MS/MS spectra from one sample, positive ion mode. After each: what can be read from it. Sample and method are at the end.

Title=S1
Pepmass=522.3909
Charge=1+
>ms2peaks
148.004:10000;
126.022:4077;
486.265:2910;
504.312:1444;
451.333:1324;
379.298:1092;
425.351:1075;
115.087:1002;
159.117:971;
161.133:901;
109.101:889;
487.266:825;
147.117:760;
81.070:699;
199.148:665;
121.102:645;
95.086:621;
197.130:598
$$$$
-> Likely formula C29H51N3O5 ([M+H]+, ion C29H52N3O5+). Likely class: Steroids and steroid derivatives. This scan alone may not settle the call. Estimated probability 0.85. Retention 4.4 min.
Peak formulas, by exact mass: 81.070: C6H9+ | 95.086: C7H11+ | 109.101: C8H13+ | 115.087: C5H11N2O+ | 121.102: C9H13+ | 147.117: C11H15+ | 159.117: C12H15+ | 161.133: C12H17+ | 199.148: C15H19+ | 451.333: C29H43N2O2+ loss of H9NO3
Candidates for C29H51N3O5 [M+H]+, with the chance of each: CC(CCC(=O)NCCCCNC(N)=O)C1CCC2C3C(O)C(O)C4CC(O)CCC4(C)C3CCC12C 0.13 | CC(CCC(=O)NCCCCNC(N)=O)C1C(O)CC2C3C(O)CC4CC(O)CCC4(C)C3CCC21C (in silico) 0.03 | something else 0.84

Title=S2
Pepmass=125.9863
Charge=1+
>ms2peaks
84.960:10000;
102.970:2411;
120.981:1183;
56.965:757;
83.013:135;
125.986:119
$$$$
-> Probably not a sample metabolite as such: calcium adduct ion, CaC3H4NO2+. Estimated probability 0.65. Retention 4.4 min.

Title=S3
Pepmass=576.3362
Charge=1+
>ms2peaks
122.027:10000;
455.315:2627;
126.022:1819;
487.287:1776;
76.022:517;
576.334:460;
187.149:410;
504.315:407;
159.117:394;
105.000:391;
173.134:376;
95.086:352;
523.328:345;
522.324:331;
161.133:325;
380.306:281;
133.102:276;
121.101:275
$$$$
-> Formula candidates: C32H50NO6S+ (90% of fragment height). Retention 4.4 min.

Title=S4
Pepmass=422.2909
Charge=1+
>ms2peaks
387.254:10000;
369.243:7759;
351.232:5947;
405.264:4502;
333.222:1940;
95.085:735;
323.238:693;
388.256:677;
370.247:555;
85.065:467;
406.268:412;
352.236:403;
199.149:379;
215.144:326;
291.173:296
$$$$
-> [M+NH4]+ of C24H36O5; a weak lead is 3a-7,12-diketo-cholanic-acid, CC(CCC(=O)O)C1CCC2C3C(=O)CC4CC(O)CCC4(C)C3CC(=O)C12C or something close to it. Likely class: Steroids and steroid derivatives. Estimated probability 0.67. Retention 4.5 min.
Peak formulas, by exact mass: 85.065: C5H9O+ | 95.085: C7H11+ | 323.238: C23H31O+ loss of CH9NO4 | 333.222: C24H29O+ loss of H11NO4 | 351.232: C24H31O2+ loss of H9NO3 | 369.243: C24H33O3+ loss of 2 H2O + NH3 | 387.254: C24H35O4+ loss of H2O + NH3 | 405.264: C24H37O5+ loss of NH3
Candidates for C24H36O5 [M+NH4]+, with the chance of each: 3a-7,12-diketo-cholanic-acid, CC(CCC(=O)O)C1CCC2C3C(=O)CC4CC(O)CCC4(C)C3CC(=O)C12C 0.44 | something else 0.56

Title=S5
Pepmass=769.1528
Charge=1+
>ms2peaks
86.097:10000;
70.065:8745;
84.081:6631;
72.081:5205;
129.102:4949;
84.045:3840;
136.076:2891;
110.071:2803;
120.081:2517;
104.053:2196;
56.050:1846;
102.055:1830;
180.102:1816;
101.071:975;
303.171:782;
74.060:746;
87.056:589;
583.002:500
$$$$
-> Small ions: 136.076 C8H10NO+, 129.102 C6H13N2O+, 120.081 C8H10N+, 110.071 C5H8N3+, 102.055 C4H8NO2+, 101.071 C4H9N2O+, 87.056 C3H7N2O+, 86.097 C5H12N+, 84.081 C5H10N+, 84.045 C4H6NO+, 74.060 C3H8NO+, 72.081 C4H10N+, 70.065 C4H8N+, 56.050 C3H6N+. Retention 4.5 min.

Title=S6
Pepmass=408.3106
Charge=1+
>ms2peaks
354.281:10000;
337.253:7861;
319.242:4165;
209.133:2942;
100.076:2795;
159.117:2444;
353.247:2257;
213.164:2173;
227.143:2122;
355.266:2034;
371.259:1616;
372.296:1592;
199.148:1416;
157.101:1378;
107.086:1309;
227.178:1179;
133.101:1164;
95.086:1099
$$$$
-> Likely formula C24H41NO4 ([M+H]+, ion C24H42NO4+). Likely class: Steroids and steroid derivatives. Estimated probability 0.90. Retention 4.5 min.
Peak formulas, by exact mass: 95.086: C7H11+ | 100.076: C5H10NO+ | 107.086: C8H11+ | 133.101: C10H13+ | 157.101: C12H13+ | 159.117: C12H15+ | 199.148: C15H19+ | 209.133: C16H17+ | 213.164: C16H21+ | 319.242: C24H31+ loss of H11NO4 | 337.253: C24H33O+ loss of H9NO3
Candidates for C24H41NO4 [M+H]+, with the chance of each: CC(CCC(N)=O)C1CCC2C3C(O)CC4CC(O)CCC4(C)C3CC(O)C12C 0.45 | CC(CCC(=O)O)C1CCC2C3C(O)CC4CC(N)CCC4(C)C3CC(O)C12C 0.05 | something else 0.50

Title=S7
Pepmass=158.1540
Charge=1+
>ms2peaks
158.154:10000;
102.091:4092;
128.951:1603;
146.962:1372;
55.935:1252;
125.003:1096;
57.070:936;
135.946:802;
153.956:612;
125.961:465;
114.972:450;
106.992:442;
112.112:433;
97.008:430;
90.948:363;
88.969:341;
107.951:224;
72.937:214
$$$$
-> Likely formula C9H19NO ([M+H]+, ion C9H20NO+). Retention 4.5 min.

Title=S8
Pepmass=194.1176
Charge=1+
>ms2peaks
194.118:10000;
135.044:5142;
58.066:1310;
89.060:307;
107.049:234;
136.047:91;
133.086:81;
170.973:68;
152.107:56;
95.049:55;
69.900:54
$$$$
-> Tentatively (4-carboxyphenyl)methyl-trimethylazanium, C[N+](C)(C)Cc1ccc(C(=O)O)cc1 (C11H16NO2, [M]+). Estimated probability 0.58. Retention 4.5 min.
Peak formulas, by exact mass: 58.066: C3H8N+ | 107.049: C7H7O+ loss of C4H9NO | 135.044: C8H7O2+ loss of C3H9N | 194.118: precursor
Candidates for C11H16NO2 [M]+, with the chance of each: (4-carboxyphenyl)methyl-trimethylazanium, C[N+](C)(C)Cc1ccc(C(=O)O)cc1 0.58 | (3-carboxyphenyl)methyl-trimethylazanium, C[N+](C)(C)Cc1cccc(C(=O)O)c1 0.06 | something else 0.36

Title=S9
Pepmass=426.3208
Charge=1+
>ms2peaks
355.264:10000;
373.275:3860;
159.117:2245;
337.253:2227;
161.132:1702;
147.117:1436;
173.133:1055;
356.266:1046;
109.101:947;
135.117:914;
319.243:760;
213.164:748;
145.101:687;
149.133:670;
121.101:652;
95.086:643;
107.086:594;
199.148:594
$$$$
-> Likely Muricholic acid, CC(CCC(=O)O)C1CCC2C3C(O)C(O)C4CC(O)CCC4(C)C3CCC12C (C24H40O5, [M+NH4]+). Likely class: Steroids and steroid derivatives. Estimated probability 0.73. Retention 4.5 min.
Peak formulas, by exact mass: 95.086: C7H11+ | 107.086: C8H11+ | 109.101: C8H13+ | 121.101: C9H13+ | 135.117: C10H15+ | 145.101: C11H13+ | 147.117: C11H15+ | 149.133: C11H17+ | 159.117: C12H15+ | 161.132: C12H17+ | 173.133: C13H17+ | 199.148: C15H19+ | 213.164: C16H21+ | 337.253: C24H33O+ loss of H11NO4 | 355.264: C24H35O2+ loss of H9NO3 | 373.275: C24H37O3+ loss of 2 H2O + NH3
Candidates for C24H40O5 [M+NH4]+, with the chance of each: Muricholic acid, CC(CCC(=O)O)C1CCC2C3C(O)C(O)C4CC(O)CCC4(C)C3CCC12C 0.73 | CC(CCC(=O)O)C1CCC2C3C(O)CC4CC(O)CCC4(C)C3C(O)CC12C 0.05 | something else 0.22

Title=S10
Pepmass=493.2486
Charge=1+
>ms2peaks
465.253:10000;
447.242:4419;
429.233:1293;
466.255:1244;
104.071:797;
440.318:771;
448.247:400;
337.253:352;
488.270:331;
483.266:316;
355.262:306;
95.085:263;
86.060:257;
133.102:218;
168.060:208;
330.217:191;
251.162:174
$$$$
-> Losses from the precursor: CO to 465.253, CH2O2 + H2O to 429.233. Small ions: 104.071 C4H10NO2+. Formula candidates: C24H37N4O5S+ (72% of fragment height). Retention 4.6 min.

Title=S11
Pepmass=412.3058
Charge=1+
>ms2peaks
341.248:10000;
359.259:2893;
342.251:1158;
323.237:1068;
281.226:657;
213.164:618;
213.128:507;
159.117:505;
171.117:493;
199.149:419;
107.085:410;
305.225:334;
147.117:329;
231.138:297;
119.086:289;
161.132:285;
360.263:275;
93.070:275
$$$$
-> Tentatively Norcholic acid, CC(CC(=O)O)C1CCC2C3C(O)CC4CC(O)CCC4(C)C3CC(O)C12C (C23H38O5, [M+NH4]+). Likely class: Steroids and steroid derivatives. Estimated probability 0.53. Retention 4.6 min.
Peak formulas, by exact mass: 107.085: C8H11+ | 159.117: C12H15+ | 171.117: C13H15+ | 199.149: C15H19+ | 213.128: C15H17O+ | 213.164: C16H21+ | 281.226: C21H29+ | 323.237: C23H31O+ loss of H11NO4 | 341.248: C23H33O2+ loss of H9NO3 | 359.259: C23H35O3+ loss of 2 H2O + NH3
Candidates for C23H38O5 [M+NH4]+, with the chance of each: Norcholic acid, CC(CC(=O)O)C1CCC2C3C(O)CC4CC(O)CCC4(C)C3CC(O)C12C 0.53 | CC(CCC(=O)O)C1CCC2C1C(O)CC1C2C(O)CC2CC(O)CCC21C 0.08 | CC(CCC(=O)O)C1CCC2C3C(O)CC4CC(O)CCC4C3CC(O)C12C 0.05 | Noravicholic acid, CC(CC(=O)O)C1C(O)CC2C3C(O)CC4CC(O)CCC4(C)C3CCC21C 0.04 | CC(CCC(=O)O)C1C(O)CC2C1CCC1C2C(O)CC2CC(O)CCC21C 0.04 | something else 0.26

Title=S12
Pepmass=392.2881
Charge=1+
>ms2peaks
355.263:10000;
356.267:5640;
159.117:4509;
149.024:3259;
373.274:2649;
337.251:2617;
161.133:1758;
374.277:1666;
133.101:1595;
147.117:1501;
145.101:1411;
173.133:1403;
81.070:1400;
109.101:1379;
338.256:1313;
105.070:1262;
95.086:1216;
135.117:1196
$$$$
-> Likely cholic acid, CC(CCC(=O)O)C1CCC2C3C(O)CC4CC(O)CCC4(C)C3CC(O)C12C or a close isomer (C24H40O5, [M+H-H2O]+). Likely class: Steroids and steroid derivatives. The selected precursor is its M+1 isotope peak. Estimated probability 0.77. Retention 4.6 min.

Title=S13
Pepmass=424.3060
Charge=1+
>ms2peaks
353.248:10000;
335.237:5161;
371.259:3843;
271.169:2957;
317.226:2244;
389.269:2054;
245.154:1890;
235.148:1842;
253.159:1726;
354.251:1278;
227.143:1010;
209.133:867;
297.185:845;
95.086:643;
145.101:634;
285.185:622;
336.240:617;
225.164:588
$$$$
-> Tentatively 7-Ketodeoxycholic acid, CC(CCC(=O)O)C1CCC2C3C(=O)CC4CC(O)CCC4(C)C3CC(O)C12C (C24H38O5, [M+NH4]+). Likely class: Steroids and steroid derivatives. Estimated probability 0.67. Retention 4.6 min.
Peak formulas, by exact mass: 95.086: C7H11+ | 145.101: C11H13+ | 209.133: C16H17+ | 225.164: C17H21+ | 227.143: C16H19O+ | 335.237: C24H31O+ loss of H11NO4 | 353.248: C24H33O2+ loss of H9NO3 | 371.259: C24H35O3+ loss of 2 H2O + NH3 | 389.269: C24H37O4+ loss of H2O + NH3
Candidates for C24H38O5 [M+NH4]+, with the chance of each: 7-Ketodeoxycholic acid, CC(CCC(=O)O)C1CCC2C3C(=O)CC4CC(O)CCC4(C)C3CC(O)C12C 0.67 | something else 0.33

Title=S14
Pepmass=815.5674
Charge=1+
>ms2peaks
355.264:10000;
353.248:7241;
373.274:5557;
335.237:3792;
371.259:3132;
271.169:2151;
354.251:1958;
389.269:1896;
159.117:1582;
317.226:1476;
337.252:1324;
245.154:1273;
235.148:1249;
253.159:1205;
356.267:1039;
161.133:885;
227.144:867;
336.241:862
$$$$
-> Small ions: 161.133 C12H17+, 159.117 C12H15+. Retention 4.6 min.

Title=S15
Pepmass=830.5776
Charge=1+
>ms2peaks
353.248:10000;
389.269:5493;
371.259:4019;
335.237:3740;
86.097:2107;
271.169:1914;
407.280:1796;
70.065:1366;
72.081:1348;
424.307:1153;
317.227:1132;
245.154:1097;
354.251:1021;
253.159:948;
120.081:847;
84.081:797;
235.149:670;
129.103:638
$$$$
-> Likely 3-Dehydrocholic acid, CC(CCC(=O)O)C1CCC2C3C(O)CC4CC(=O)CCC4(C)C3CC(O)C12C or a close isomer (C24H38O5, [2M+NH4]+). Likely class: Steroids and steroid derivatives. This ion alone may not settle the call. Estimated probability 0.81. Retention 4.6 min.
Peak formulas, by exact mass: 70.065: C4H8N+ | 72.081: C4H10N+ | 84.081: C5H10N+ | 86.097: C5H12N+ | 120.081: C8H10N+ | 235.149: C18H19+ | 245.154: C16H21O2+ | 253.159: C18H21O+ | 271.169: C18H23O2+ | 317.227: C24H29+ | 335.237: C24H31O+ | 353.248: C24H33O2+ | 371.259: C24H35O3+ | 389.269: C24H37O4+ | 407.280: C24H39O5+ | 424.307: C24H42NO5+

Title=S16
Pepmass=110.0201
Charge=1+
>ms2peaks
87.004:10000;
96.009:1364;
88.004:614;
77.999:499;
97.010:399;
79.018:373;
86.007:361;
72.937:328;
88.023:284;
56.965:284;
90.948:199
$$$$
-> Probably not a sample metabolite as such: magnesium adduct ion, MgC2H4N3O+. This scan alone may not settle the call. Estimated probability 0.90. Retention 4.6 min.

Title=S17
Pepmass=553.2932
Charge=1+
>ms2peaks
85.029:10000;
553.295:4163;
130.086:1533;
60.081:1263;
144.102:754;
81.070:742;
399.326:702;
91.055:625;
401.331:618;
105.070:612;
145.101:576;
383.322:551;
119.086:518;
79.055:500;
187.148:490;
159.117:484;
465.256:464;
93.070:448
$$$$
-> Small ions: 145.101 C11H13+, 144.102 C7H14NO2+, 130.086 C6H12NO2+, 119.086 C9H11+, 105.070 C8H9+, 91.055 C7H7+, 85.029 C4H5O2+, 81.070 C6H9+, 79.055 C6H7+, 60.081 C3H10N+. Formula candidates: C28H45N2O7S+ (96% of fragment height). Retention 4.7 min.

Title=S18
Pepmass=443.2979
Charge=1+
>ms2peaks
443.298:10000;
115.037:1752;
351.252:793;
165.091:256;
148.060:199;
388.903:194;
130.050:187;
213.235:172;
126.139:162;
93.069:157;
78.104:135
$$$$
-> Small ions: 130.050 C5H8NO3+. Formula candidates: C22H44NaO7+ (48% of fragment height). Retention 4.8 min.

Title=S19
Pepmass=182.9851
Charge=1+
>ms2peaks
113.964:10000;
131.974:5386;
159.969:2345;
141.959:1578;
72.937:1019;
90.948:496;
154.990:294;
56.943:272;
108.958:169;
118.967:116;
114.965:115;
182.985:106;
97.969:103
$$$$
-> Reads as inorganic or metal-containing ion. Estimated probability 0.80. Retention 4.8 min.

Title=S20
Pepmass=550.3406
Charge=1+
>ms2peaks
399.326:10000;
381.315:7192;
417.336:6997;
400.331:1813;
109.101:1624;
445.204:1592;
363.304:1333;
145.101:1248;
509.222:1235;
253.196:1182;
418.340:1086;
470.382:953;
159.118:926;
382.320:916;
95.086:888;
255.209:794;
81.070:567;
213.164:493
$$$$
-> The ion is C27H52NO8S+. This scan alone may not settle the call. Retention 4.8 min.

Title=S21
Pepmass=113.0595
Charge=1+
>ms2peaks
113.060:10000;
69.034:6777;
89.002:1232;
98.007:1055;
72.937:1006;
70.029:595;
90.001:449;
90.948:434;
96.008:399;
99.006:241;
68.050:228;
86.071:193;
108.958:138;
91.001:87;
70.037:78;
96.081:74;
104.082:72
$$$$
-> Tentatively (Hydroxyethyl)methacrylate, C=C(C)C(=O)OCCO (C6H10O3, [M+H-H2O]+). This scan alone may not settle the call. Estimated probability 0.66. Retention 4.9 min.
Peak formulas, by exact mass: 69.034: C4H5O+ loss of C2H4O | 113.060: precursor
Candidates for C6H10O3 [M+H-H2O]+, with the chance of each: (Hydroxyethyl)methacrylate, C=C(C)C(=O)OCCO 0.66 | something else 0.34

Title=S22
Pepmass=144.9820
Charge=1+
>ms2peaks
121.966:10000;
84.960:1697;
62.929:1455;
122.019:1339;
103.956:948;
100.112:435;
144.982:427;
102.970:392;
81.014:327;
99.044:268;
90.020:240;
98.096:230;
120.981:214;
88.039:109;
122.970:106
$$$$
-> Reads as inorganic or metal-containing ion. Estimated probability 0.80. Retention 4.9 min.

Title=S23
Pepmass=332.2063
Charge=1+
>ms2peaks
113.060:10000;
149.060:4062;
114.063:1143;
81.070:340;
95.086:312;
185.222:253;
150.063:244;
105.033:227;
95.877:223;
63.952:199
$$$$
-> Ion formula probably C16H30NO6+. Estimated probability 0.70. Retention 4.9 min.
Peak formulas, by exact mass: 113.060: C6H9O2+ | 149.060: C9H9O2+
Candidates for C16H26O6 [M+NH4]+, with the chance of each: C=C(C)C(=O)OCCOCCCCOCCOC(=O)C(=C)C 0.38 | something else 0.62

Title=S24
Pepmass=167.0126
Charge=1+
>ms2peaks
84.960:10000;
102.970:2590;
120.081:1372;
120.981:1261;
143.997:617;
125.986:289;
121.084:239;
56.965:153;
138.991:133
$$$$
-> Probably not a sample metabolite as such: calcium adduct ion, CaC5H7N2O2+. Estimated probability 0.86. Retention 4.9 min.

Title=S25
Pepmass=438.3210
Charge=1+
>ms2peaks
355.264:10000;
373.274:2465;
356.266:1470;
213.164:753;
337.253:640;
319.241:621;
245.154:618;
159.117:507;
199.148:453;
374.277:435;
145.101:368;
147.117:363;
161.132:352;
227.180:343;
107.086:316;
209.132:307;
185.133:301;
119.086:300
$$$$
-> Ion formula probably C25H44NO5+. Estimated probability 0.59. Retention 4.9 min.
Peak formulas, by exact mass: 159.117: C12H15+ | 199.148: C15H19+ | 213.164: C16H21+ | 319.241: C24H31+ | 337.253: C24H33O+ | 355.264: C24H35O2+ loss of CH9NO3 | 373.274: C24H37O3+ loss of CH7NO2
